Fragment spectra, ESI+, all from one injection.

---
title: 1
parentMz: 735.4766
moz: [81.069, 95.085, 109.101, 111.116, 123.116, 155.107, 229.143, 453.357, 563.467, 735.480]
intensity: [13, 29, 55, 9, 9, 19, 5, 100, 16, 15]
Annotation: Formula candidates: C45H68O6P+ (100% of fragment height). By mass alone: 123.116 C9H15+, 111.116 C8H15+, 109.101 C8H13+, 95.085 C7H11+, 81.069 C6H9+. Elutes at 988 s.

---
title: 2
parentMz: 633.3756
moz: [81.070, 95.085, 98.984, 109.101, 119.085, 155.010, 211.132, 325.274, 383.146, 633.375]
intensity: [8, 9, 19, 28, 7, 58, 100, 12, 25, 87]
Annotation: Formula candidates: C32H58O10P+ (100% of fragment height); C37H54NaO7+ (100% of fragment height). By mass alone: 109.101 C8H13+, 95.085 C7H11+, 81.070 C6H9+. Elutes at 991 s.

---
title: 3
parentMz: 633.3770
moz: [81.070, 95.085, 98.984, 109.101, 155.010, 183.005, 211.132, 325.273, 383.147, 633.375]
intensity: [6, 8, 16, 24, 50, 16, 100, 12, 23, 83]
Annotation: Formula candidates: C32H58O10P+ (100% of fragment height). By mass alone: 109.101 C8H13+, 95.085 C7H11+, 81.070 C6H9+. Elutes at 992 s.

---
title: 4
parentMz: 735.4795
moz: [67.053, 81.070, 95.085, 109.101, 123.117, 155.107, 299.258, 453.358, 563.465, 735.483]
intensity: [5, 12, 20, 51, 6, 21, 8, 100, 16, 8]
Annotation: Formula candidates: C45H67O8+ (100% of fragment height). By mass alone: 123.117 C9H15+, 109.101 C8H13+, 95.085 C7H11+, 81.070 C6H9+. Elutes at 992 s.

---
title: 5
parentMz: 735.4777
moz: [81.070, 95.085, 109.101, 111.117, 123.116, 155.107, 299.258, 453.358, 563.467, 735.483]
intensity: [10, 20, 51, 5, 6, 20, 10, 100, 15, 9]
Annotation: By mass alone: 123.116 C9H15+, 111.117 C8H15+, 109.101 C8H13+, 95.085 C7H11+, 81.070 C6H9+. Elutes at 993 s.

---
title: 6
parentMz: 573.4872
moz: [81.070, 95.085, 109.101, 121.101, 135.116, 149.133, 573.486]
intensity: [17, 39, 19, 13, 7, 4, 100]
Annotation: Formula candidates: C37H65O4+ (100% of fragment height). If right, neutral C37H64O4, [M+H]+. Assuming C37H65O4+: assigned ions: 149.133 C11H17+, 135.116 C10H15+, 121.101 C9H13+, 109.101 C8H13+, 95.085 C7H11+, 81.070 C6H9+. Elutes at 999 s.

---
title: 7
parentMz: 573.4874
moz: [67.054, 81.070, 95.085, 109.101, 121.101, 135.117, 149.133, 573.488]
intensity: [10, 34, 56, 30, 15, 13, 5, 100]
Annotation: Formula candidates: C37H65O4+ (100% of fragment height). If right, neutral C37H64O4, [M+H]+. Assuming C37H65O4+: peaks explained: 149.133 C11H17+, 135.117 C10H15+, 121.101 C9H13+, 109.101 C8H13+, 95.085 C7H11+, 81.070 C6H9+, 67.054 C5H7+. Elutes at 1000 s.

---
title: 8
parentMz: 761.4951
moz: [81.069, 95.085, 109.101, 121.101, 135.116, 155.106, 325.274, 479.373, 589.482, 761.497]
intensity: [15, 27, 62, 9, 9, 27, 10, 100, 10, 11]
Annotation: Ion formula probably C40H74O11P+. Elutes at 1001 s.
Peak assignments: m/z 81.069 C6H9+; m/z 95.085 C7H11+; m/z 109.101 C8H13+; m/z 121.101 C9H13+; m/z 135.116 C10H15+; m/z 155.106 C9H15O2+; m/z 325.274 C20H37O3+; m/z 479.373 C29H51O5+; m/z 589.482 C37H65O5+; m/z 761.497 precursor

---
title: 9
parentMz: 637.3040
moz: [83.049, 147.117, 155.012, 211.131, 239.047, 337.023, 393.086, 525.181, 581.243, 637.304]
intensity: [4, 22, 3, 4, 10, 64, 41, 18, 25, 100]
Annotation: Tentatively CC(C)(C)c1ccc(OP2(=O)OCC3(CO2)COP(=O)(Oc2ccc(C(C)(C)C)cc2C(C)(C)C)OC3)c(C(C)(C)C)c1 (C33H50O8P2, [M+H]+). Elutes at 1002 s.
Chance of each structure for C33H50O8P2 [M+H]+: CC(C)(C)c1ccc(OP2(=O)OCC3(CO2)COP(=O)(Oc2ccc(C(C)(C)C)cc2C(C)(C)C)OC3)c(C(C)(C)C)c1 63%; none of these 37%
Peak assignments: m/z 83.049 C5H7O+; m/z 147.117 C11H15+; m/z 211.131 C12H19O3+; m/z 239.047 C11H12O4P+; m/z 337.023 C11H15O8P2+; m/z 393.086 C15H23O8P2+; m/z 525.181 C25H35O8P2+; m/z 581.243 C29H43O8P2+ (C4H8 lost); m/z 637.304 precursor

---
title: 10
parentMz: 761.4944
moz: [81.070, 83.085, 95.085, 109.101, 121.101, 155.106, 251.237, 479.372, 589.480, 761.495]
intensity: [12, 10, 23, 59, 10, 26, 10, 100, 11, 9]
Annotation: Ion formula probably C40H74O11P+. Elutes at 1003 s.
Peak assignments: m/z 81.070 C6H9+; m/z 83.085 C6H11+; m/z 95.085 C7H11+; m/z 109.101 C8H13+; m/z 121.101 C9H13+; m/z 155.106 C9H15O2+; m/z 251.237 C17H31O+; m/z 479.372 C29H51O5+; m/z 589.480 C37H65O5+; m/z 761.495 precursor

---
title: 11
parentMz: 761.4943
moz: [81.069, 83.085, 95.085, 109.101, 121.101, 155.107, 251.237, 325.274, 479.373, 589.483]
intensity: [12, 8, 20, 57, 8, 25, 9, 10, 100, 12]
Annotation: Ion formula probably C40H74O11P+. Elutes at 1005 s.
Peak assignments: m/z 81.069 C6H9+; m/z 83.085 C6H11+; m/z 95.085 C7H11+; m/z 109.101 C8H13+; m/z 121.101 C9H13+; m/z 155.107 C9H15O2+; m/z 251.237 C17H31O+; m/z 325.274 C20H37O3+; m/z 479.373 C29H51O5+; m/z 589.483 C37H65O5+

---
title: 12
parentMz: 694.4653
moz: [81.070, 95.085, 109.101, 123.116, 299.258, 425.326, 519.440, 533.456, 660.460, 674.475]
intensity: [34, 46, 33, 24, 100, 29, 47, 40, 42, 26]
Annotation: Formula candidates: C35H69NO10P+ (95% of fragment height). By mass alone: 123.116 C9H15+, 109.101 C8H13+, 95.085 C7H11+, 81.070 C6H9+. Elutes at 1005 s.

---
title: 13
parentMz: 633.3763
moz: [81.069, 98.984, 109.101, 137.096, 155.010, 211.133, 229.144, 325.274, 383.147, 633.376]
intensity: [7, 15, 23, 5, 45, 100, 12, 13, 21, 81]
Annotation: Formula candidates: C32H58O10P+ (100% of fragment height); C37H54NaO7+ (100% of fragment height). By mass alone: 109.101 C8H13+, 81.069 C6H9+. Elutes at 1005 s.

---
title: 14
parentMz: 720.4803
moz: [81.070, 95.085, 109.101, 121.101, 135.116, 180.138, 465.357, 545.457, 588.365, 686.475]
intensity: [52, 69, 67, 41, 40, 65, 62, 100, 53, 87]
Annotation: Likely the lipid PS 31:1 (C37H70NO10P, [M+H]+). Elutes at 1007 s.
Peak assignments: m/z 81.070 C6H9+; m/z 95.085 C7H11+; m/z 109.101 C8H13+; m/z 121.101 C9H13+; m/z 135.116 C10H15+; m/z 180.138 C11H18NO+; m/z 465.357 C28H49O5+; m/z 545.457 C35H61O4+; m/z 588.365 C30H55NO8P+

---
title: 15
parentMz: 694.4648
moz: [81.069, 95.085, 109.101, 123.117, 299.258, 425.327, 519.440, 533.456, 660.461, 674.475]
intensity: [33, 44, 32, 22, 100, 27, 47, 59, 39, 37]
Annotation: Formula candidates: C35H69NO10P+ (94% of fragment height). By mass alone: 123.117 C9H15+, 109.101 C8H13+, 95.085 C7H11+, 81.069 C6H9+. Elutes at 1008 s.

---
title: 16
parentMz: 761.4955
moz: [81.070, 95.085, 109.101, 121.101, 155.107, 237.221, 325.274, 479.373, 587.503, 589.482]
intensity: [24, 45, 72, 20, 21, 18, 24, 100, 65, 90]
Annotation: Ion formula probably C40H74O11P+. Elutes at 1012 s.
Peak assignments: m/z 81.070 C6H9+; m/z 95.085 C7H11+; m/z 109.101 C8H13+; m/z 121.101 C9H13+; m/z 155.107 C9H15O2+; m/z 237.221 C16H29O+; m/z 325.274 C20H37O3+; m/z 479.373 C29H51O5+; m/z 587.503 C38H67O4+; m/z 589.482 C37H65O5+

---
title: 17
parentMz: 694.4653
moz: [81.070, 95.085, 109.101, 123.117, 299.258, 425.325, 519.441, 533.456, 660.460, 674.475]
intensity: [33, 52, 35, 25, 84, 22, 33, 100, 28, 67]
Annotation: By mass alone: 123.117 C9H15+, 109.101 C8H13+, 95.085 C7H11+, 81.070 C6H9+. Elutes at 1012 s.

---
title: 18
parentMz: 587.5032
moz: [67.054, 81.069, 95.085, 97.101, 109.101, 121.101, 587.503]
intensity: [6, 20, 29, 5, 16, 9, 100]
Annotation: Formula candidates: C38H67O4+ (100% of fragment height). If right, neutral C38H66O4, [M+H]+. Assuming C38H67O4+: peaks explained: 121.101 C9H13+, 109.101 C8H13+, 97.101 C7H13+, 95.085 C7H11+, 81.069 C6H9+, 67.054 C5H7+. Elutes at 1015 s.

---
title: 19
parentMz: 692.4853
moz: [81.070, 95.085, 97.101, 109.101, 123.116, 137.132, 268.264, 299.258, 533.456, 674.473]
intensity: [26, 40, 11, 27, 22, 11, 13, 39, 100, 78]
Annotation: Formula candidates: C36H71NO9P+ (97% of fragment height); C43H66NO6+ (97% of fragment height); C38H66N3O8+ (97% of fragment height). If right, neutral C36H70NO9P, [M+H]+. Assuming C36H71NO9P+: assigned ions: 674.473 C36H69NO8P+, 533.456 C34H61O4+, 299.258 C18H35O3+, 268.264 C17H34NO+, 137.132 C10H17+, 123.116 C9H15+, 109.101 C8H13+, 97.101 C7H13+, 95.085 C7H11+, 81.070 C6H9+. Mass differences fit H2O to 674.473. Elutes at 1015 s.

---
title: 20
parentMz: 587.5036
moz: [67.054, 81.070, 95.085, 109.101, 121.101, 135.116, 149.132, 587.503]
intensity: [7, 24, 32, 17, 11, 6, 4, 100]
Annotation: Formula candidates: C38H67O4+ (100% of fragment height). If right, neutral C38H66O4, [M+H]+. Assuming C38H67O4+: fragments: 149.132 C11H17+, 135.116 C10H15+, 121.101 C9H13+, 109.101 C8H13+, 95.085 C7H11+, 81.070 C6H9+, 67.054 C5H7+. Elutes at 1016 s.

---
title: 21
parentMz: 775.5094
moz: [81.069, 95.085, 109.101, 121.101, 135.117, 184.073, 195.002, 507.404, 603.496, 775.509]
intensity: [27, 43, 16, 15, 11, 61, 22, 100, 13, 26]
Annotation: By mass alone: 135.117 C10H15+, 121.101 C9H13+, 109.101 C8H13+, 95.085 C7H11+, 81.069 C6H9+. Elutes at 1016 s.

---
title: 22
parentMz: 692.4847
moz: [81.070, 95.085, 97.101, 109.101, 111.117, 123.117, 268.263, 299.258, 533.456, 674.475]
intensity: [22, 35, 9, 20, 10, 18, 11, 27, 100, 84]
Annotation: Formula candidates: C36H71NO9P+ (100% of fragment height); C43H66NO6+ (100% of fragment height); C38H66N3O8+ (100% of fragment height). If right, neutral C36H70NO9P, [M+H]+. Assuming C36H71NO9P+: peaks explained: 674.475 C36H69NO8P+, 533.456 C34H61O4+, 299.258 C18H35O3+, 268.263 C17H34NO+, 123.117 C9H15+, 111.117 C8H15+, 109.101 C8H13+, 97.101 C7H13+, 95.085 C7H11+, 81.070 C6H9+. Mass differences fit H2O to 674.475. Elutes at 1017 s.

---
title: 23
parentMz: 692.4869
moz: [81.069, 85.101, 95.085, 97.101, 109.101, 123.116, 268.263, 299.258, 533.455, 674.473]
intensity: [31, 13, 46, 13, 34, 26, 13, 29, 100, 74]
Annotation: Formula candidates: C36H71NO9P+ (100% of fragment height); C38H66N3O8+ (100% of fragment height). If right, neutral C36H70NO9P, [M+H]+. Assuming C36H71NO9P+: fragments: 674.473 C36H69NO8P+, 533.455 C34H61O4+, 299.258 C18H35O3+, 268.263 C17H34NO+, 123.116 C9H15+, 109.101 C8H13+, 97.101 C7H13+, 95.085 C7H11+, 85.101 C6H13+, 81.069 C6H9+. Elutes at 1018 s.

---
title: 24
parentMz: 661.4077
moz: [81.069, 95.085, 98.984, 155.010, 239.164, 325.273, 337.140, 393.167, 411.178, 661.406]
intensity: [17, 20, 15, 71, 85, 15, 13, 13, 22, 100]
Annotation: Formula candidates: C34H62O10P+ (100% of fragment height); C39H58NaO7+ (100% of fragment height). By mass alone: 95.085 C7H11+, 81.069 C6H9+. Elutes at 1019 s.

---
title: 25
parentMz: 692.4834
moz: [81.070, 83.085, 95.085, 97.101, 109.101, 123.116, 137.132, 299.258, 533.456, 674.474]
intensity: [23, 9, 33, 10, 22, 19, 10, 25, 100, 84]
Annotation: Formula candidates: C36H71NO9P+ (100% of fragment height); C38H66N3O8+ (100% of fragment height). If right, neutral C36H70NO9P, [M+H]+. Assuming C36H71NO9P+: peaks explained: 674.474 C36H69NO8P+, 533.456 C34H61O4+, 299.258 C18H35O3+, 137.132 C10H17+, 123.116 C9H15+, 109.101 C8H13+, 97.101 C7H13+, 95.085 C7H11+, 83.085 C6H11+, 81.070 C6H9+. Mass differences fit H2O to 674.474. Elutes at 1020 s.

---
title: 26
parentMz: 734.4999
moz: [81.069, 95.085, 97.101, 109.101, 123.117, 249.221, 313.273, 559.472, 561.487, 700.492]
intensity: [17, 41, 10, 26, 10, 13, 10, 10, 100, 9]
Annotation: Ion formula probably C38H73NO10P+. A better scan would help confirm this. Elutes at 1023 s.
Peak assignments: m/z 81.069 C6H9+; m/z 95.085 C7H11+; m/z 97.101 C7H13+; m/z 109.101 C8H13+; m/z 123.117 C9H15+; m/z 249.221 C17H29O+; m/z 313.273 C19H37O3+; m/z 559.472 C36H63O4+; m/z 561.487 C36H65O4+

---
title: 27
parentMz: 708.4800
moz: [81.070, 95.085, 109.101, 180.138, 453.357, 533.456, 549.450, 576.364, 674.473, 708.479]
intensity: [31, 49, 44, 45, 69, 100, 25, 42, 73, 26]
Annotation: A weak lead: PE 31:1;O2, C36H70NO10P, [M+H]+. Elutes at 1026 s.
Peak assignments: m/z 81.070 C6H9+; m/z 95.085 C7H11+; m/z 109.101 C8H13+; m/z 180.138 C11H18NO+; m/z 453.357 C27H49O5+; m/z 533.456 C34H61O4+; m/z 549.450 C34H61O5+; m/z 576.364 C29H55NO8P+; m/z 708.479 precursor

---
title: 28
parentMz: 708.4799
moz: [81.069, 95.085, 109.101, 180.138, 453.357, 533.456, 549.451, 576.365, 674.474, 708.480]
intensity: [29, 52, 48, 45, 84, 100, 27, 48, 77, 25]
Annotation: A weak lead: PE 31:1;O2, C36H70NO10P, [M+H]+. Elutes at 1027 s.
Peak assignments: m/z 81.069 C6H9+; m/z 95.085 C7H11+; m/z 109.101 C8H13+; m/z 180.138 C11H18NO+; m/z 453.357 C27H49O5+; m/z 533.456 C34H61O4+; m/z 549.451 C34H61O5+; m/z 576.365 C29H55NO8P+; m/z 708.480 precursor

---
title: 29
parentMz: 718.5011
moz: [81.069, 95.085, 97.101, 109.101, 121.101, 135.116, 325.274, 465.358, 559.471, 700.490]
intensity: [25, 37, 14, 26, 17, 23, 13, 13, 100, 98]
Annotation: Formula candidates: C38H73NO9P+ (100% of fragment height); C40H68N3O8+ (100% of fragment height); C45H68NO6+ (100% of fragment height). If right, neutral C38H72NO9P, [M+H]+. Assuming C38H73NO9P+: main product ions: 700.490 C38H71NO8P+, 559.471 C36H63O4+, 465.358 C28H49O5+, 325.274 C20H37O3+, 135.116 C10H15+, 121.101 C9H13+, 109.101 C8H13+, 97.101 C7H13+, 95.085 C7H11+, 81.069 C6H9+. Mass differences fit H2O to 700.490. Elutes at 1027 s.

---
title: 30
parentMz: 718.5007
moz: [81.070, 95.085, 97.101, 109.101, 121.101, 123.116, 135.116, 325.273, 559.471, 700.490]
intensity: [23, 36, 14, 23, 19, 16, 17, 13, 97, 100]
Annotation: Formula candidates: C38H73NO9P+ (100% of fragment height); C45H68NO6+ (100% of fragment height); C40H68N3O8+ (100% of fragment height). If right, neutral C38H72NO9P, [M+H]+. Assuming C38H73NO9P+: peaks explained: 700.490 C38H71NO8P+, 559.471 C36H63O4+, 325.273 C20H37O3+, 135.116 C10H15+, 123.116 C9H15+, 121.101 C9H13+, 109.101 C8H13+, 97.101 C7H13+, 95.085 C7H11+, 81.070 C6H9+. Mass differences fit H2O to 700.490. Elutes at 1028 s.

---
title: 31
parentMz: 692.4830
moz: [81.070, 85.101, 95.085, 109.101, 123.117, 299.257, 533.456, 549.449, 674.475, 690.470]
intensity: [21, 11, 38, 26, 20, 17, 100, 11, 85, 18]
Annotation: Formula candidates: C36H71NO9P+ (100% of fragment height); C38H66N3O8+ (100% of fragment height). If right, neutral C36H70NO9P, [M+H]+. Assuming C36H71NO9P+: peaks explained: 674.475 C36H69NO8P+, 549.449 C34H61O5+, 533.456 C34H61O4+, 299.257 C18H35O3+, 123.117 C9H15+, 109.101 C8H13+, 95.085 C7H11+, 85.101 C6H13+, 81.070 C6H9+. Mass differences fit H2O to 674.475. Elutes at 1029 s.

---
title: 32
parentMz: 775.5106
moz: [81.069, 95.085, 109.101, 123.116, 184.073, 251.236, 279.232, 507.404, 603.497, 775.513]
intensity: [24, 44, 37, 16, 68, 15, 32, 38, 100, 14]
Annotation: By mass alone: 123.116 C9H15+, 109.101 C8H13+, 95.085 C7H11+, 81.069 C6H9+. Elutes at 1031 s.

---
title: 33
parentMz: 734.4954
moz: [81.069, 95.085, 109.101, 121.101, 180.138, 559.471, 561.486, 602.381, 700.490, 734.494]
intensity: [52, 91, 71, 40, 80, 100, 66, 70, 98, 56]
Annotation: Ion formula probably C38H73NO10P+. Elutes at 1032 s.
Peak assignments: m/z 81.069 C6H9+; m/z 95.085 C7H11+; m/z 109.101 C8H13+; m/z 121.101 C9H13+; m/z 180.138 C11H18NO+; m/z 559.471 C36H63O4+; m/z 561.486 C36H65O4+; m/z 602.381 C31H57NO8P+; m/z 734.494 precursor

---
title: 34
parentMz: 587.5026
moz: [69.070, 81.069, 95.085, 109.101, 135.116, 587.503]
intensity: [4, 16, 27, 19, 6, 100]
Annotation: Ion formula probably C38H67O4+. Elutes at 1033 s.
Peak assignments: m/z 69.070 C5H9+; m/z 81.069 C6H9+; m/z 95.085 C7H11+; m/z 109.101 C8H13+; m/z 135.116 C10H15+; m/z 587.503 precursor

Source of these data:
Sample origin: Pleionea
Mass spectrometer: impact II
Sample metadata: extract: Lyophilized; strain: CnH1-48; medium: agar
Title: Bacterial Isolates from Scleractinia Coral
